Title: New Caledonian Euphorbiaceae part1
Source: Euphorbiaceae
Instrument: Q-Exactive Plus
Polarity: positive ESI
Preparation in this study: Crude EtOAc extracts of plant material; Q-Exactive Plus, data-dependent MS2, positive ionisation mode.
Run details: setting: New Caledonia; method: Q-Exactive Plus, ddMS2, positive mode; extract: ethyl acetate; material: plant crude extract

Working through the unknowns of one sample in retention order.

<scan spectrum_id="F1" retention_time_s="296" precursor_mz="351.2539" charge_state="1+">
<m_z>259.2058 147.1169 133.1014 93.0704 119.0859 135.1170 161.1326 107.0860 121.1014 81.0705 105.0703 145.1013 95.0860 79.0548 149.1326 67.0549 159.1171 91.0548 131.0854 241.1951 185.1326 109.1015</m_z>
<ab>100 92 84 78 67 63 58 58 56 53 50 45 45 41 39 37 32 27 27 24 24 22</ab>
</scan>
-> By mass alone: 161.1326 C12H17+, 159.1171 C12H15+, 149.1326 C11H17+, 147.1169 C11H15+, 145.1013 C11H13+, 135.1170 C10H15+, 133.1014 C10H13+, 131.0854 C10H11+, 121.1014 C9H13+, 119.0859 C9H11+, 109.1015 C8H13+, 107.0860 C8H11+, 105.0703 C8H9+, 95.0860 C7H11+, 93.0704 C7H9+, 91.0548 C7H7+, 81.0705 C6H9+, 79.0548 C6H7+, 67.0549 C5H7+.

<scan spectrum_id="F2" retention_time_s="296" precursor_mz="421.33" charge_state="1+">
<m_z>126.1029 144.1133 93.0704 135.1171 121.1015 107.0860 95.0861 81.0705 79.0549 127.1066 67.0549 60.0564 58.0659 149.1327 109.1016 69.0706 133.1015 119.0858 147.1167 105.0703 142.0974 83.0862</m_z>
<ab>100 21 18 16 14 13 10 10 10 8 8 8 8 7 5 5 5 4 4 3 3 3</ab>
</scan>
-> By mass alone: 149.1327 C11H17+, 144.1133 C6H14N3O+, 135.1171 C10H15+, 121.1015 C9H13+, 109.1016 C8H13+, 107.0860 C8H11+, 95.0861 C7H11+, 93.0704 C7H9+, 81.0705 C6H9+, 79.0549 C6H7+, 67.0549 C5H7+.

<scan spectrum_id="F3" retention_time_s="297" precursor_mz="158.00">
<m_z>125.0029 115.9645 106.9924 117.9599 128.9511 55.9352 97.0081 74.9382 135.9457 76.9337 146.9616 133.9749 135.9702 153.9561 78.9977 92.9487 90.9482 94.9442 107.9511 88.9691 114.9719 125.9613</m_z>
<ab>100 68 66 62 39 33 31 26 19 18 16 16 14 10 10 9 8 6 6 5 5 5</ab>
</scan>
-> Reads as inorganic or metal-containing ion. A better scan would help confirm this.

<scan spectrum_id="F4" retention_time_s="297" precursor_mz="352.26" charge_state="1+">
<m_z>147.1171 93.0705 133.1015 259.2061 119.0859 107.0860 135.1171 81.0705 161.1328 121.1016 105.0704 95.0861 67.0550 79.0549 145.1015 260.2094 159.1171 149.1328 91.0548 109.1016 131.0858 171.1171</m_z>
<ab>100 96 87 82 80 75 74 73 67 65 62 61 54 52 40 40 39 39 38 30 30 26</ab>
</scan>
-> By mass alone: 171.1171 C13H15+, 161.1328 C12H17+, 159.1171 C12H15+, 149.1328 C11H17+, 147.1171 C11H15+, 145.1015 C11H13+, 135.1171 C10H15+, 133.1015 C10H13+, 131.0858 C10H11+, 121.1016 C9H13+, 119.0859 C9H11+, 109.1016 C8H13+, 107.0860 C8H11+, 105.0704 C8H9+, 95.0861 C7H11+, 93.0705 C7H9+, 91.0548 C7H7+, 81.0705 C6H9+, 79.0549 C6H7+.

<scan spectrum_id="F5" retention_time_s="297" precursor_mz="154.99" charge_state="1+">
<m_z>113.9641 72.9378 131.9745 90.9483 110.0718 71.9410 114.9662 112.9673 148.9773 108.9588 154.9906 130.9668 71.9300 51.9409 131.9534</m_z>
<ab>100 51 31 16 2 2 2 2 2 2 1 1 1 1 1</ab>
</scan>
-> Reads as inorganic or metal-containing ion.

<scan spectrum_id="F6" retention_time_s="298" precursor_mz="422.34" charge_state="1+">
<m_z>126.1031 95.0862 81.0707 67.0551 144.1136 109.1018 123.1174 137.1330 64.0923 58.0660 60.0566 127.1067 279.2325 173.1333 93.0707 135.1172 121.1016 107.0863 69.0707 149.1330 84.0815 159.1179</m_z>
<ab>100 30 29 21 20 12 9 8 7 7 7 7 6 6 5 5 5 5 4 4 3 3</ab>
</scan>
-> By mass alone: 173.1333 C13H17+, 144.1136 C6H14N3O+, 137.1330 C10H17+, 135.1172 C10H15+, 123.1174 C9H15+, 109.1018 C8H13+, 95.0862 C7H11+.

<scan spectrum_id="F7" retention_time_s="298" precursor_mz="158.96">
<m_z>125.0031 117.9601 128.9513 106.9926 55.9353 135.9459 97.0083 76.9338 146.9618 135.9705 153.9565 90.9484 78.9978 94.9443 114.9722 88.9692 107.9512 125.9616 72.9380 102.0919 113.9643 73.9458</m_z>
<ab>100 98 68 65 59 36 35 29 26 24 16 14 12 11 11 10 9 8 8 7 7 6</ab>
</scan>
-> Probably not a sample metabolite as such: calcium adduct ion, CaC4H2NO2Na+.

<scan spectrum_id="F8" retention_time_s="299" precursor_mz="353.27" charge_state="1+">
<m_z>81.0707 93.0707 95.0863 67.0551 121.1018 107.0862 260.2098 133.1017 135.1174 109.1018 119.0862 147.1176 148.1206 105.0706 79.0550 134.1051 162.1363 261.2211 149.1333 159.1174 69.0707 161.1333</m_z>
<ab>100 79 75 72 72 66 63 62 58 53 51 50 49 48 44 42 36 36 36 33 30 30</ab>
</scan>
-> By mass alone: 161.1333 C12H17+, 149.1333 C11H17+, 147.1176 C11H15+, 135.1174 C10H15+, 133.1017 C10H13+, 121.1018 C9H13+, 119.0862 C9H11+, 109.1018 C8H13+, 107.0862 C8H11+, 105.0706 C8H9+, 95.0863 C7H11+.

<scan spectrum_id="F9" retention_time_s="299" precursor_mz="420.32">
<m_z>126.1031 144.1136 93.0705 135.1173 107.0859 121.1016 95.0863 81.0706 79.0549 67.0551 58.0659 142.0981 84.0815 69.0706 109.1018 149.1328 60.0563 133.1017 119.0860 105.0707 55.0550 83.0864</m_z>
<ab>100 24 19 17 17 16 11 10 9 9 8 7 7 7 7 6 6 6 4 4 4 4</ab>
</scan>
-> By mass alone: 149.1328 C11H17+, 144.1136 C6H14N3O+, 135.1173 C10H15+, 133.1017 C10H13+, 121.1016 C9H13+, 109.1018 C8H13+, 107.0859 C8H11+, 93.0705 C7H9+, 84.0815 C5H10N+, 81.0706 C6H9+, 79.0549 C6H7+.

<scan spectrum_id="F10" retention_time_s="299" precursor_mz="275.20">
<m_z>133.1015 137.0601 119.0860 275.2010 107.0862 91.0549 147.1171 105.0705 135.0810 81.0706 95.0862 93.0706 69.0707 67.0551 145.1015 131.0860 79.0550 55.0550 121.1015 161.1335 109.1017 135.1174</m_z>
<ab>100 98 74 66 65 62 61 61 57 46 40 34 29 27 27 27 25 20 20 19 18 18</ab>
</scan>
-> By mass alone: 147.1171 C11H15+, 145.1015 C11H13+, 137.0601 C8H9O2+, 135.1174 C10H15+, 135.0810 C9H11O+, 133.1015 C10H13+, 131.0860 C10H11+, 121.1015 C9H13+, 119.0860 C9H11+, 109.1017 C8H13+, 107.0862 C8H11+, 105.0705 C8H9+, 95.0862 C7H11+, 93.0706 C7H9+, 91.0549 C7H7+.

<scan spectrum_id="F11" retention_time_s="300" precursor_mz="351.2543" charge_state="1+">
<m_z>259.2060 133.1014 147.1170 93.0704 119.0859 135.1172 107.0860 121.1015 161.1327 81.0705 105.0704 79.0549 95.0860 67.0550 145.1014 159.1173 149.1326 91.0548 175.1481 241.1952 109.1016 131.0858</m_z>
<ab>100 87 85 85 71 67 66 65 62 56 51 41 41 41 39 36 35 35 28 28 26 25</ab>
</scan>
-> By mass alone: 161.1327 C12H17+, 159.1173 C12H15+, 149.1326 C11H17+, 147.1170 C11H15+, 145.1014 C11H13+, 135.1172 C10H15+, 133.1014 C10H13+, 131.0858 C10H11+, 121.1015 C9H13+, 119.0859 C9H11+, 109.1016 C8H13+, 107.0860 C8H11+, 105.0704 C8H9+, 95.0860 C7H11+, 93.0704 C7H9+, 91.0548 C7H7+, 81.0705 C6H9+, 79.0549 C6H7+.

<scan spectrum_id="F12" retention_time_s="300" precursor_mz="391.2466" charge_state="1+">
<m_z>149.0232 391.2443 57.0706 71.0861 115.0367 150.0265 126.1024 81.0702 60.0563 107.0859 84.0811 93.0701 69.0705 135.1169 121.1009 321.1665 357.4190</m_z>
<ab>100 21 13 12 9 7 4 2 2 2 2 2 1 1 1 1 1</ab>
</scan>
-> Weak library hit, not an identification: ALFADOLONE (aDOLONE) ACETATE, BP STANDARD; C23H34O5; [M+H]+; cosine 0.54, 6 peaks. By mass alone: 71.0861 C5H11+, 57.0706 C4H9+.

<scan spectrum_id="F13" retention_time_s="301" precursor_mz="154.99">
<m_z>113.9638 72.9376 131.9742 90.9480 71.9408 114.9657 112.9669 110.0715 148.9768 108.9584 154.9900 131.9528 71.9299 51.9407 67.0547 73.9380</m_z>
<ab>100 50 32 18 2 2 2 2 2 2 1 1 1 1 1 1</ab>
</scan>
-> Reads as inorganic or metal-containing ion.

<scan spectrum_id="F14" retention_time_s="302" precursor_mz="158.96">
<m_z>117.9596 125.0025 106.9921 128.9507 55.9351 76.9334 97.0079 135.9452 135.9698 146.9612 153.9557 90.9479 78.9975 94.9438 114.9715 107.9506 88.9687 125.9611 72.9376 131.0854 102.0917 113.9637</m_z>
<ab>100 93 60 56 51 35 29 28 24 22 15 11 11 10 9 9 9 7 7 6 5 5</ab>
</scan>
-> Probably not a sample metabolite as such: calcium adduct ion, CaC4H2NO2Na+.

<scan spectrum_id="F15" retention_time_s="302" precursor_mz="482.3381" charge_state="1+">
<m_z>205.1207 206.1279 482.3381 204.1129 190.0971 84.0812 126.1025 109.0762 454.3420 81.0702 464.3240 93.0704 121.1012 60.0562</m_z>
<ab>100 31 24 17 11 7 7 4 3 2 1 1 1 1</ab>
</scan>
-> By mass alone: 84.0812 C5H10N+.
